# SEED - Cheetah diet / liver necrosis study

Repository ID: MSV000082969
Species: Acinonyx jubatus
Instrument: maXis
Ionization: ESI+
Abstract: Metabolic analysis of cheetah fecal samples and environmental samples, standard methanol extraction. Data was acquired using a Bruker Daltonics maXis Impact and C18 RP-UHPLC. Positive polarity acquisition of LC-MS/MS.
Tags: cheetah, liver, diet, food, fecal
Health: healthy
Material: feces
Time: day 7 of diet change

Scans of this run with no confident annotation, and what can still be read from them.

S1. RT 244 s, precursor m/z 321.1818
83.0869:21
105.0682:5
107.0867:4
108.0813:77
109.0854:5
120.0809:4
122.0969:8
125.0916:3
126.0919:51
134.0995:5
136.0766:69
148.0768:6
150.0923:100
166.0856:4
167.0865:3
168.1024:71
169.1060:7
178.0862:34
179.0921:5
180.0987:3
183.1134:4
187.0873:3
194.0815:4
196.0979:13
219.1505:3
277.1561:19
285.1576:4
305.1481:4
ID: C17H25N2O4+; most likely C17H24N2O4 as [M+H]+. No structure assigned.
Peak formulas, by exact mass: 277.1561 C15H21N2O3+ loss of C2H4O | 196.0979 C10H14NO3+ | 194.0815 C10H12NO3+ | 178.0862 C10H12NO2+ | 168.1024 C9H14NO2+ | 150.0923 C9H12NO+ | 148.0768 C9H10NO+ | 136.0766 C8H10NO+ | 126.0919 C7H12NO+ | 122.0969 C8H12N+ | 108.0813 C7H10N+ | 107.0867 C8H11+ | 83.0869 C6H11+

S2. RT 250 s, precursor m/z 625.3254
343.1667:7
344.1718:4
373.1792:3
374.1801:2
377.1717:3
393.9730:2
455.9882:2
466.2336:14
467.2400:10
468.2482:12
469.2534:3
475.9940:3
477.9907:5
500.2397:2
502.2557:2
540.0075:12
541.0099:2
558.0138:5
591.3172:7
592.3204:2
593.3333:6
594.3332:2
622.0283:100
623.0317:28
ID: Tentative composition C31H46N4NaO8+. Another ion of the same compound would help confirm this. Some main peaks are unassigned, so the spectrum may be mixed.

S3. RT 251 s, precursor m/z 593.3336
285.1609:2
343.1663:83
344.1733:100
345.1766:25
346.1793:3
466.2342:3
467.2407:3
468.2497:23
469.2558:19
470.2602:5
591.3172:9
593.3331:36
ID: C33H45N4O6+; most likely C33H44N4O6 as [M+H]+. No structure assigned. Class: Tetrapyrroles and derivatives.
Peak formulas, by exact mass: 593.3331 precursor | 468.2497 C26H34N3O5+ | 344.1733 C19H24N2O4+• | 343.1663 C19H23N2O4+
Structure candidates for C33H44N4O6 [M+H]+, most likely first: 12% CCC1=C(C)C(=O)NC1CC1=NC(=Cc2[nH]c(CC3NC(=O)C(CC)C3C)c(C)c2CCC(=O)O)C(CCC(=O)O)=C1C (in silico) | 4% CCC=C(C)C(Cc1[nH]c(C=C2N=C(CC3NC(=O)C(C)=C3CC)C(C)=C2CCC(=O)O)c(CCC(=O)O)c1C)NC=O | 84% other

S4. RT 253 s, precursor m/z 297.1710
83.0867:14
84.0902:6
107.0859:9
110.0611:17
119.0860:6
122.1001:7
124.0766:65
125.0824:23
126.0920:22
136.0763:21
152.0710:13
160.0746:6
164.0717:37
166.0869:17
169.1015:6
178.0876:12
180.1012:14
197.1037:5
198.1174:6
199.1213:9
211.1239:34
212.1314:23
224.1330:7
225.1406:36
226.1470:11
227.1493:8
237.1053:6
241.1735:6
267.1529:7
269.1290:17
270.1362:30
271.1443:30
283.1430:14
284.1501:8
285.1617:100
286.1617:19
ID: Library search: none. No formula scored well. Low-mass fragments fit 124.0766 C7H10NO+, 119.0860 C9H11+, 110.0611 C6H8NO+, 107.0859 C8H11+, 83.0867 C6H11+.

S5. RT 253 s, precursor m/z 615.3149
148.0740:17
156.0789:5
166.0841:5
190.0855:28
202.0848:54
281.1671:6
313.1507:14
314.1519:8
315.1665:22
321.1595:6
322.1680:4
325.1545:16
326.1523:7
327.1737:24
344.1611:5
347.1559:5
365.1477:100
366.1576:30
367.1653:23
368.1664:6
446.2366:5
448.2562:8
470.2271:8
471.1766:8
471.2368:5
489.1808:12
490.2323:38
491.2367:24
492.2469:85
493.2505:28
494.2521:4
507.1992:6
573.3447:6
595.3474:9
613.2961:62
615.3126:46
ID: [M+Na]+ of C33H44N4O6; best candidate, uncertain: Urobilinogen, CCC1=C(C)C(Cc2[nH]c(Cc3[nH]c(CC4NC(=O)C(C)=C4CC)c(C)c3CCC(=O)O)c(CCC(=O)O)c2C)NC1=O. Class: Tetrapyrroles and derivatives.
Peak formulas, by exact mass: 615.3126 precursor | 492.2469 C26H35N3NaO5+ | 491.2367 C32H31N2O3+ | 490.2323 C26H33N3NaO5+ | 470.2271 C23H33N3NaO6+ | 446.2366 C28H32NO4+ | 325.1545 C17H22N2NaO3+ | 322.1680 C17H24NO5+ | 321.1595 C18H22N2NaO2+ | 281.1671 C18H21N2O+ | 202.0848 C10H13NNaO2+ | 190.0855 C9H13NNaO2+ | 156.0789 C9H11NNa+ | 148.0740 C7H11NNaO+
Structure candidates for C33H44N4O6 [M+Na]+, most likely first: 59% Urobilinogen, CCC1=C(C)C(Cc2[nH]c(Cc3[nH]c(CC4NC(=O)C(C)=C4CC)c(C)c3CCC(=O)O)c(CCC(=O)O)c2C)NC1=O | 5% CCC1=C(C)C(Cc2[nH]c(Cc3[nH]c(CC4NC(=O)C(CC)=C4C)c(C)c3CCC(=O)O)c(CCC(=O)O)c2C)NC1=O | 36% other

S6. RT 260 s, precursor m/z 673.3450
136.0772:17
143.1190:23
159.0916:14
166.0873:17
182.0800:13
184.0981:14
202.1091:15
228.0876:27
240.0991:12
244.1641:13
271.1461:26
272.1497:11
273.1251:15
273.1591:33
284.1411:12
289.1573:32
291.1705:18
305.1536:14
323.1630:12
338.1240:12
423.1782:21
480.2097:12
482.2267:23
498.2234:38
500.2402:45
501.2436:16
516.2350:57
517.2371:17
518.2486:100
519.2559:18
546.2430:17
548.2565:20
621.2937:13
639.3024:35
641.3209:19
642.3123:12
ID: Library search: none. No formula scored well. Mass differences fit CH4O to 641.3209. Low-mass fragments fit 143.1190 C7H15N2O+, 136.0772 C8H10NO+. Commonly read as 136.0772 (tyrosine immonium), though other structures fit.

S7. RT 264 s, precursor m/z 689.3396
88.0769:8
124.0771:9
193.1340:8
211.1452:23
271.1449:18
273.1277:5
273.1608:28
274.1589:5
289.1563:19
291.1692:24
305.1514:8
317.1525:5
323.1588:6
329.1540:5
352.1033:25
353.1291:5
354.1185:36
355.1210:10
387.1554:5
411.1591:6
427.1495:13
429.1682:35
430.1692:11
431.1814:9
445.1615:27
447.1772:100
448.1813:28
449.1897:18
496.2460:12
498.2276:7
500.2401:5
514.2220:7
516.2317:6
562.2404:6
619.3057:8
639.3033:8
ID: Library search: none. No formula scored well. Low-mass fragments fit 124.0771 C7H10NO+, 88.0769 C4H10NO+.

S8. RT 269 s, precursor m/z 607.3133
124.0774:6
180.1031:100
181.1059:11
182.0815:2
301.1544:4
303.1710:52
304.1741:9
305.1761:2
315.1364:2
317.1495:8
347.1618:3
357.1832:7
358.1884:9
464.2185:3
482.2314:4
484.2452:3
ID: C33H43N4O7+; most likely C33H42N4O7 as [M+H]+. No structure assigned. Class: Tetrapyrroles and derivatives.
Peak formulas, by exact mass: 482.2314 C26H32N3O6+ | 358.1884 C17H28NO7+ | 357.1832 C20H25N2O4+ | 317.1495 C17H21N2O4+ | 303.1710 C17H23N2O3+ | 180.1031 C10H14NO2+

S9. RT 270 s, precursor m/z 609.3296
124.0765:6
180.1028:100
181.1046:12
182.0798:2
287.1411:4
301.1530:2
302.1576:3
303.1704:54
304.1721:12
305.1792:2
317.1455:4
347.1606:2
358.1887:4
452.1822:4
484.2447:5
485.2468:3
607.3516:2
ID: C33H45N4O7+; most likely C33H44N4O7 as [M+H]+. No structure assigned. Class: Tetrapyrroles and derivatives.
Peak formulas, by exact mass: 484.2447 C26H34N3O6+ | 303.1704 C17H23N2O3+ | 180.1028 C10H14NO2+ | 124.0765 C7H10NO+
Structure candidates for C33H44N4O7 [M+H]+, most likely first: 30% CCC1=C(C)C(Cc2[nH]c(Cc3[nH]c(CC4NC(=O)C(C)=C4CCO)c(C)c3CCC(=O)O)c(CCC(=O)O)c2C)NC1=O | 4% CC=C1C(=O)NC(Cc2[nH]c(Cc3[nH]c(=CC4NC(=O)C(C)C4CC)c(=CO)c3CCC(=O)O)c(CCC(=O)O)c2C)C1C | 4% CCC1C(=O)NC(Cc2[nH]c(Cc3[nH]c(C=C4NC(=O)C(C)C4CC)c(C)c3CCC(=O)O)c(CCC(=O)O)c2C)C1=CO | 62% other

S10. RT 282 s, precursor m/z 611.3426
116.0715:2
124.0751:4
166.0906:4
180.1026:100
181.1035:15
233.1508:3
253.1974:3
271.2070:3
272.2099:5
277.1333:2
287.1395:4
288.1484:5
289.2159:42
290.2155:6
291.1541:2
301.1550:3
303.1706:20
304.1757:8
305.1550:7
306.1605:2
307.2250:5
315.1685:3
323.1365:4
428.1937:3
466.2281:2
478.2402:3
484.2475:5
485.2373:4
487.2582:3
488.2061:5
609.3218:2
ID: C33H47N4O7+; most likely C33H46N4O7 as [M+H]+. No structure assigned. A better scan would help confirm this.
Peak formulas, by exact mass: 484.2475 C26H34N3O6+ | 323.1365 C14H19N4O5+ | 307.2250 C14H31N2O5+ | 305.1550 C21H21O2+ | 303.1706 C17H23N2O3+ | 289.2159 C17H27N3O+• | 180.1026 C10H14NO2+

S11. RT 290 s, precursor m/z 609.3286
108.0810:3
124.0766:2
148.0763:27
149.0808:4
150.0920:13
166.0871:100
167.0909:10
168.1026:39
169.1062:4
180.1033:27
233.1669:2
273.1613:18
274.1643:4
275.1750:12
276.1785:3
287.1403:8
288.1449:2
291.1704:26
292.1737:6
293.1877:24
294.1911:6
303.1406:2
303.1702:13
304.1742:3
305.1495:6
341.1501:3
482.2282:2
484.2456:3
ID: C33H45N4O7+; most likely C33H44N4O7 as [M+H]+. No structure assigned.
Peak formulas, by exact mass: 293.1877 C16H25N2O3+ | 291.1704 C16H23N2O3+ | 287.1403 C16H19N2O3+ | 273.1613 C16H21N2O2+ | 180.1033 C10H14NO2+ | 168.1026 C9H14NO2+ | 166.0871 C9H12NO2+ | 150.0920 C9H12NO+ | 148.0763 C9H10NO+
Structure candidates for C33H44N4O7 [M+H]+, most likely first: 10% CCC1=C(C)C(Cc2[nH]c(Cc3[nH]c(CC4NC(=O)C(C)=C4CCO)c(C)c3CCC(=O)O)c(CCC(=O)O)c2C)NC1=O | 90% other

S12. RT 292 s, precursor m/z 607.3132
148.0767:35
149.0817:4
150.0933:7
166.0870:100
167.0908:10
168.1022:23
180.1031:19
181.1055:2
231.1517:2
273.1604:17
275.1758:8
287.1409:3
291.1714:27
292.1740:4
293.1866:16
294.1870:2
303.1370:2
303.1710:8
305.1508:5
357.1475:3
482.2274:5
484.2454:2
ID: C33H43N4O7+; most likely C33H42N4O7 as [M+H]+. No structure assigned. Class: Tetrapyrroles and derivatives.
Peak formulas, by exact mass: 305.1508 C16H21N2O4+ | 303.1710 C17H23N2O3+ | 293.1866 C16H25N2O3+ | 291.1714 C16H23N2O3+ | 275.1758 C16H23N2O2+ | 273.1604 C16H21N2O2+ | 180.1031 C10H14NO2+ | 168.1022 C9H14NO2+ | 166.0870 C9H12NO2+ | 148.0767 C9H10NO+

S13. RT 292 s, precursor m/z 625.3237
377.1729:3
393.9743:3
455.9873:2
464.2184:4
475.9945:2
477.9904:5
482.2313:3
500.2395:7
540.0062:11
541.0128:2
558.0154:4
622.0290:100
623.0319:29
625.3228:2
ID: Tentative composition C33H45N4O8+. Another ion of the same compound would help confirm this. Some main peaks are unassigned, so the spectrum may be mixed.

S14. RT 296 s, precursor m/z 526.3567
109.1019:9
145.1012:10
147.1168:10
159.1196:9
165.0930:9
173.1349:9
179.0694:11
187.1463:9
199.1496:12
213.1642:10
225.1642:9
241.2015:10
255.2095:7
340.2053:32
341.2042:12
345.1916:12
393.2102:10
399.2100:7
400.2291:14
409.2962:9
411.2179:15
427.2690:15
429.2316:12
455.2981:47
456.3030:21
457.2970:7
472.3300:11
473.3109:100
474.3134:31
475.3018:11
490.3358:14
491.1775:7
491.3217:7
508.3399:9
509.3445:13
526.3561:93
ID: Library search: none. No formula scored well. Mass differences fit 2 H2O to 490.3358. Low-mass fragments fit 147.1168 C11H15+, 145.1012 C11H13+, 109.1019 C8H13+.

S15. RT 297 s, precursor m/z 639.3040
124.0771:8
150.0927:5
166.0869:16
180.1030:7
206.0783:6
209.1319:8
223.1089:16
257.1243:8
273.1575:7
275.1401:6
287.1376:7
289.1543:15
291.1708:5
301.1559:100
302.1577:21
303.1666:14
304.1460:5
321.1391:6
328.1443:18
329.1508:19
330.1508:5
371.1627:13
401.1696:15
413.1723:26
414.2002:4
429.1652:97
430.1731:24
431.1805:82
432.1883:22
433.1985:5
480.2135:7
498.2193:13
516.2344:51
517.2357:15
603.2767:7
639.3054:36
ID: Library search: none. No formula scored well. Low-mass fragments fit 150.0927 C9H12NO+, 124.0771 C7H10NO+.
